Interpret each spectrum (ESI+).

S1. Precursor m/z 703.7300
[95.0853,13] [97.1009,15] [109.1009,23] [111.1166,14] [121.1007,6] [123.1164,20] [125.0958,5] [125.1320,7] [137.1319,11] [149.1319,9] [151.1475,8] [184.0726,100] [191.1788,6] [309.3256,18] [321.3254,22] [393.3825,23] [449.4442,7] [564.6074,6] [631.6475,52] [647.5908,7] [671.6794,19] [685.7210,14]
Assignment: Mass differences fit H2O to 685.7210. Small ions: 151.1475 C11H19+, 149.1319 C11H17+, 137.1319 C10H17+, 125.1320 C9H17+, 123.1164 C9H15+, 121.1007 C9H13+, 111.1166 C8H15+, 109.1009 C8H13+, 97.1009 C7H13+, 95.0853 C7H11+. No confident formula. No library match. Elutes at 4166 s.

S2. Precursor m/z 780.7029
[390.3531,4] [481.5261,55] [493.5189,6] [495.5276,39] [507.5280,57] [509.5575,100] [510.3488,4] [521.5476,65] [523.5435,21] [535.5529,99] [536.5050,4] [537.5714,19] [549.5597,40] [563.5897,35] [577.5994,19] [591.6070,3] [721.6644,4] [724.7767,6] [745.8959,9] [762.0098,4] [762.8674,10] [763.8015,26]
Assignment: Composition C48H94NO6+; not identified further. A better scan would help confirm this. Elutes at 4168 s.

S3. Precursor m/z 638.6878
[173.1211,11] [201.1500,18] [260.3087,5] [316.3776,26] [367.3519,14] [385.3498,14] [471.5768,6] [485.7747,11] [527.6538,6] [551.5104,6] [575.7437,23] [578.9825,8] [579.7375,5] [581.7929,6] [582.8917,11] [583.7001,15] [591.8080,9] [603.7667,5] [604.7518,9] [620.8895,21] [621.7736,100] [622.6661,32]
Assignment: Reads as inorganic or metal-containing ion. Confidence 0.65. Elutes at 4169 s.

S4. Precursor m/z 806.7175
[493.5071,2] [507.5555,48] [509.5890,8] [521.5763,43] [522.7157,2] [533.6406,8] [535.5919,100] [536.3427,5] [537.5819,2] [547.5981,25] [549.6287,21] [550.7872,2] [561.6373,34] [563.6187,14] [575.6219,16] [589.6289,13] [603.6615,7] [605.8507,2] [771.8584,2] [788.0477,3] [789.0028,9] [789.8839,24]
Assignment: Composition C50H96NO6+; not identified further. A better scan would help confirm this. Elutes at 4171 s.

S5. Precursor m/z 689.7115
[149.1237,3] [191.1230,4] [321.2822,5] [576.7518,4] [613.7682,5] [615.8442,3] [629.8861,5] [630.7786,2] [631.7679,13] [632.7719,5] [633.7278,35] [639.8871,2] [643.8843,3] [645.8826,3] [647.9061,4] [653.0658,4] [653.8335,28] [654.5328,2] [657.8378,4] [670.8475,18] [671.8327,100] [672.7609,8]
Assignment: Reads as inorganic or metal-containing ion. Confidence 0.65. Elutes at 4172 s.

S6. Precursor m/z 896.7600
[93.0697,5][C7H9+] [95.0853,18][C7H11+] [97.1010,3] [105.0696,3] [107.0853,5][C8H11+] [109.1009,12][C8H13+] [119.0852,3] [121.1008,8][C9H13+] [123.1165,9][C9H15+] [133.1008,5][C10H13+] [135.1165,6][C10H15+] [137.1320,5][C10H17+] [147.1164,4][C11H15+] [149.1319,5][C11H17+] [161.1320,5][C12H17+] [163.1476,5][C12H19+] [175.1474,4][C13H19+] [184.0727,5] [245.2254,6][C18H29+] [263.2361,17][C18H31O+] [337.2726,6][C21H37O3+] [599.5018,100][C39H67O4+]
Assignment: Best ion formula, uncertain: C57H102NO6+. Elutes at 4174 s.

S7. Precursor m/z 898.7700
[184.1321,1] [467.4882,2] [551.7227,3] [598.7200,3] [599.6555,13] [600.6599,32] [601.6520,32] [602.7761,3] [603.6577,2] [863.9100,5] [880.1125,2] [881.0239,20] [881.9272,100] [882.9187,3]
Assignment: Best ion formula, uncertain: C57H102NO6+. What was isolated is the M+2 isotope of that ion. Elutes at 4178 s.

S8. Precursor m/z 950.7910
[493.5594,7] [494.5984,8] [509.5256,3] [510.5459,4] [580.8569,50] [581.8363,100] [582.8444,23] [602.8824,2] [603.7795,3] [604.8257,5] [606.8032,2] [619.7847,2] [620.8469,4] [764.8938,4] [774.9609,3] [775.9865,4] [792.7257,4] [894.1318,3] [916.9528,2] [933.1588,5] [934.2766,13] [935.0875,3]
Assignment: Best ion formula, uncertain: C57H108NO9+. A better scan would help confirm this. Much of the strong signal is not assigned to this ion. Elutes at 4182 s.

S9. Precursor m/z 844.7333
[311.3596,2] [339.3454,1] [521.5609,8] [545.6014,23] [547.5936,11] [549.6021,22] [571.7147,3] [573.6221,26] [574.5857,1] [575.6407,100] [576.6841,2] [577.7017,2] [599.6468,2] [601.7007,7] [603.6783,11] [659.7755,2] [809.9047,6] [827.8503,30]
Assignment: Best ion formula, uncertain: C53H98NO6+. Elutes at 4183 s.

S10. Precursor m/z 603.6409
[95.0853,100][C7H11+] [97.1009,52][C7H13+] [106.9445,15] [107.0852,28][C8H11+] [109.1009,84][C8H13+] [111.1155,20] [121.1007,49][C9H13+] [123.1165,41][C9H15+] [135.1163,28][C10H15+] [145.9588,14] [149.1327,19][C11H17+] [244.0374,13] [309.9303,12] [323.1791,15] [361.6976,13] [395.3559,13] [406.1555,12] [575.2628,14] [575.3408,13] [584.5932,81] [585.6119,23] [587.7850,14]
Assignment: Best ion formula, uncertain: C42H83O+. Confidence 0.79. Elutes at 4188 s.
Candidates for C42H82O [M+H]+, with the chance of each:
- 0.12 dotetraconta-9,19-dien-18-ol, CCCCCCCCC=CCCCCCCCC(O)C=CCCCCCCCCCCCCCCCCCCCCCC
- 0.10 dotetraconta-6,9-dien-20-ol, CCCCCC=CCC=CCCCCCCCCCC(O)CCCCCCCCCCCCCCCCCCCCCC
- 0.06 dotetracont-33-en-21-one, CCCCCCCCC=CCCCCCCCCCCCC(=O)CCCCCCCCCCCCCCCCCCCC
- 0.72 none of these

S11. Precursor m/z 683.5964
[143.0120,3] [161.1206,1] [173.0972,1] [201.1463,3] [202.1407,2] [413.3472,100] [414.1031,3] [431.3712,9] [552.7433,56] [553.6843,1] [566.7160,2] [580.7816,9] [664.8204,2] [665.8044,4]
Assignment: Best ion formula, uncertain: C42H83O4S+. A better scan would help confirm this. Elutes at 4190 s.

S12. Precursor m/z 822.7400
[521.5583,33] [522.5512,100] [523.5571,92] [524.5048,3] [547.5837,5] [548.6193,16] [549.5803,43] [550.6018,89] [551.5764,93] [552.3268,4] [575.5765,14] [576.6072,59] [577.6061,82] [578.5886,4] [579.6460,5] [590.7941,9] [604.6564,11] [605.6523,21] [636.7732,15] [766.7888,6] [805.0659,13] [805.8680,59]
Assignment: Best ion formula, uncertain: C51H98NO6+. What was isolated is the M+2 isotope of that ion. Elutes at 4193 s.

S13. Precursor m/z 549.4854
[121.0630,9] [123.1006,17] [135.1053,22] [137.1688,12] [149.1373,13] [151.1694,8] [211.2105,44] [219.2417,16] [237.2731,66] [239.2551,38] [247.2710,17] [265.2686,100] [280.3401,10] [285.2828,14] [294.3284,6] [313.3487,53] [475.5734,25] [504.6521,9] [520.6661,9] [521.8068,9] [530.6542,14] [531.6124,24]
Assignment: Best ion formula, uncertain: C35H65O4+. Elutes at 4194 s.

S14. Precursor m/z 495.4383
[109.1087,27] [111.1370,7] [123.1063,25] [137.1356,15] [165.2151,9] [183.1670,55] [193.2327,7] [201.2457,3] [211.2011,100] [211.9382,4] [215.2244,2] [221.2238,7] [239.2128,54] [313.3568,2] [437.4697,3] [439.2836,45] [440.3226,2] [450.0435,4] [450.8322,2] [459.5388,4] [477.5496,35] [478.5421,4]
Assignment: Composition C31H59O4+; not identified further. A better scan would help confirm this. Elutes at 4194 s.

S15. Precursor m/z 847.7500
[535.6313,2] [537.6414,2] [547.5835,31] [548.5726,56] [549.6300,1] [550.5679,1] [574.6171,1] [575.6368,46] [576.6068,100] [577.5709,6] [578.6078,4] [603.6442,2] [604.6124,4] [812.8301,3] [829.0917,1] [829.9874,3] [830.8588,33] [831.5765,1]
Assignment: Best ion formula, uncertain: C53H100NO6+. What was isolated is the M+1 isotope of that ion. Confidence 0.71. Elutes at 4196 s.

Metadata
Source: Homo sapiens
MS platform: LTQ Orbitrap Velos
Treatment: mock infection
Time: 0 h
Material: primary human airway epithelial cells
Method: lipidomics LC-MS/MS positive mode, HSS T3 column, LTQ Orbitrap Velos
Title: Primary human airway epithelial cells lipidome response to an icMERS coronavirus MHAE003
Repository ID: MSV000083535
